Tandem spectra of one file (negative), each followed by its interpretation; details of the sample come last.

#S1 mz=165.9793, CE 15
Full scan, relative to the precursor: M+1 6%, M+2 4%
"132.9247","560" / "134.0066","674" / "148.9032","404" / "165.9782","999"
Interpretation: Best structure, with high confidence: 2-Mercaptobenzothiazole, Sc1nc2ccccc2s1 (C7H5NS2, [M-H]-). RT 5.7 min.

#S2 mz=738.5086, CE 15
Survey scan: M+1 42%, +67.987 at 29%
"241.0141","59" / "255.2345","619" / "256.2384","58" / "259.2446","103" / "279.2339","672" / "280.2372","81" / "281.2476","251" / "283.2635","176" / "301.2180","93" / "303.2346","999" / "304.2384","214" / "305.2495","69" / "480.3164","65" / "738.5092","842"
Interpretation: Likely formula C41H74NO8P ([M-H]-, ion C41H73NO8P-). RT 6.0 min.

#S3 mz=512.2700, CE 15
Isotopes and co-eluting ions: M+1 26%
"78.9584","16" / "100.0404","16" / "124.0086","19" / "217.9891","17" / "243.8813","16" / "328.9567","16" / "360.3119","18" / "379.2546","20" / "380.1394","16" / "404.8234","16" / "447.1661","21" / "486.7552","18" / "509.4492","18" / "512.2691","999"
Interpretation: Tentative composition C26H42NO7S-. RT 6.5 min.

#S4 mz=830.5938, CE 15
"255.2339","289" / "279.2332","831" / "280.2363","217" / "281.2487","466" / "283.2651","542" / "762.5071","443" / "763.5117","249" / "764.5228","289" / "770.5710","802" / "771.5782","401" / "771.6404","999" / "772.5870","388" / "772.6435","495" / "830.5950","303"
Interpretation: Mass differences fit C2H4O2 to 770.5710. Composition C45H85NO10P-; not identified further. The spectrum may be mixed. RT 6.6 min.

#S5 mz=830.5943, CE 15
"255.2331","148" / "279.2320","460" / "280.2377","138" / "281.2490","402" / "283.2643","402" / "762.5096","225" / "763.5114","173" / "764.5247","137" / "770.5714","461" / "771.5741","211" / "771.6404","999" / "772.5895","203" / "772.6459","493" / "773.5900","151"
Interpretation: Mass differences fit C2H4O2 to 770.5714. Composition C45H85NO10P-; not identified further. The spectrum may be mixed. RT 6.8 min.

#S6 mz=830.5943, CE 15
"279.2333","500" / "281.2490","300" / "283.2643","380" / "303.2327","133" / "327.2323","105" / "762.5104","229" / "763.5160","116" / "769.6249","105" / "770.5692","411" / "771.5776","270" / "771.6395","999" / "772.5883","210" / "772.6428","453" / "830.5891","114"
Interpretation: Composition C45H85NO10P-; not identified further. The spectrum may be mixed. RT 7.0 min.

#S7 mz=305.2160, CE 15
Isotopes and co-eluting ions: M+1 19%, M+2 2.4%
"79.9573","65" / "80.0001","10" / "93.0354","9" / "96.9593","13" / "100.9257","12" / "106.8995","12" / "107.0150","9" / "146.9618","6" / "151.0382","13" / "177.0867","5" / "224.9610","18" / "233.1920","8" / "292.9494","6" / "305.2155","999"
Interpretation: [M-H]- of C16H34O3S; a weak lead is 1-Hexadecanesulfonic acid, CCCCCCCCCCCCCCCCS(=O)(=O)O or something close to it. RT 7.6 min.

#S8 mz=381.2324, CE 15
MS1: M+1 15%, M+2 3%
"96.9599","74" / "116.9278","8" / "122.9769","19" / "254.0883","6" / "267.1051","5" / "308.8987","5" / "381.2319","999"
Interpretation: Tentative composition C18H37O6S-. RT 7.7 min.

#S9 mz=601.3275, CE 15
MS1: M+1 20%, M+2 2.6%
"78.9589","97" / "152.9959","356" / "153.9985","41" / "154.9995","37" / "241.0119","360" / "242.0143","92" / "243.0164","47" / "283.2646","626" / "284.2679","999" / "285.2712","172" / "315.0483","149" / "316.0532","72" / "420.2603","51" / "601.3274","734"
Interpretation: Tentative composition C27H52O12P-. Likely class: Glycerophospholipids. What was isolated is the M+2 isotope of that ion. RT 7.7 min.

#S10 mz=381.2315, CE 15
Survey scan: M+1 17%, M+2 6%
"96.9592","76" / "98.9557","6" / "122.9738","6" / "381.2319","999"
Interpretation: [M-H]- of C18H38O6S; a weak lead is 2-(2-tetradecoxyethoxy)ethyl hydrogen sulfate, CCCCCCCCCCCCCCOCCOCCOS(=O)(=O)O or something close to it. Likely class: Organic sulfuric acids and derivatives. This scan alone may not settle the call. RT 7.8 min.
Chance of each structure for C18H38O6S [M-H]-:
- 2-(2-tetradecoxyethoxy)ethyl hydrogen sulfate, CCCCCCCCCCCCCCOCCOCCOS(=O)(=O)O, p=0.54
- something else, p=0.46

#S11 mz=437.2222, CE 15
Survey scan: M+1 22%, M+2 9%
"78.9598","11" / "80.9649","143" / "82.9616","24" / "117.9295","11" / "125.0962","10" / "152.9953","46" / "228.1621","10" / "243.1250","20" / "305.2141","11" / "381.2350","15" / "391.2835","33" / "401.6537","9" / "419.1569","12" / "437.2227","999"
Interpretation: Tentative composition C20H37O8S-. RT 8.0 min.

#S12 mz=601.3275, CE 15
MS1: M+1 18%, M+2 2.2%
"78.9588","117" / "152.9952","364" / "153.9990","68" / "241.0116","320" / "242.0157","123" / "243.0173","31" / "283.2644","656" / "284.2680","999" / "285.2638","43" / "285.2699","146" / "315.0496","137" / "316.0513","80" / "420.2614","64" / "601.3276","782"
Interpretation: Tentative composition C27H52O12P-. What was isolated is the M+2 isotope of that ion. RT 8.0 min.

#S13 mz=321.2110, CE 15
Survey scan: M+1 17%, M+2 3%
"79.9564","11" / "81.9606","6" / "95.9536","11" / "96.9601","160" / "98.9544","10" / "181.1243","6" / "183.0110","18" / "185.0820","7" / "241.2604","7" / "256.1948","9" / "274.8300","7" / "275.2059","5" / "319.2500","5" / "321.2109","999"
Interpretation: Tentative composition C16H33O4S-. Another ion of the same compound would help confirm this. RT 8.1 min.

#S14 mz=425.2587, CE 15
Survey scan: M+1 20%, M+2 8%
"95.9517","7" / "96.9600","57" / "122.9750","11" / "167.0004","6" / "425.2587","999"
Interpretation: Likely formula C20H42O7S ([M-H]-, ion C20H41O7S-). RT 8.3 min.
Chance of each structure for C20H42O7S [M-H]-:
- 2-[2-(2-tetradecoxyethoxy)ethoxy]ethyl hydrogen sulfate, CCCCCCCCCCCCCCOCCOCCOCCOS(=O)(=O)O, p=0.47
- [2-(2-hydroxyethoxy)-3-octoxydecyl] hydrogen sulfate, CCCCCCCCOC(CCCCCCC)C(COS(=O)(=O)O)OCCO, p=0.15
- 1,1,1-triethoxytetradecan-2-yl hydrogen sulfate, CCCCCCCCCCCCC(OS(=O)(=O)O)C(OCC)(OCC)OCC, p=0.04
- 1-[2-(2-dodecoxyethoxy)ethoxy]butan-2-yl hydrogen sulfate, CCCCCCCCCCCCOCCOCCOCC(CC)OS(=O)(=O)O, p=0.03
- something else, p=0.31

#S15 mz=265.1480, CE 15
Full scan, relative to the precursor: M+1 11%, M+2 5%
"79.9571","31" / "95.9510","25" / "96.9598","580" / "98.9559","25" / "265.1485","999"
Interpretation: Likely Dodecyl sulfate, CCCCCCCCCCCCOS(=O)(=O)O or a close isomer (C12H26O4S, [M-H]-). Likely class: Organic sulfuric acids and derivatives. RT 8.6 min.
Chance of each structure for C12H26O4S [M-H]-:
- Dodecyl sulfate, CCCCCCCCCCCCOS(=O)(=O)O, p=0.80
- something else, p=0.20

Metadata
Acquired on: Waters SYNAPT G2-S
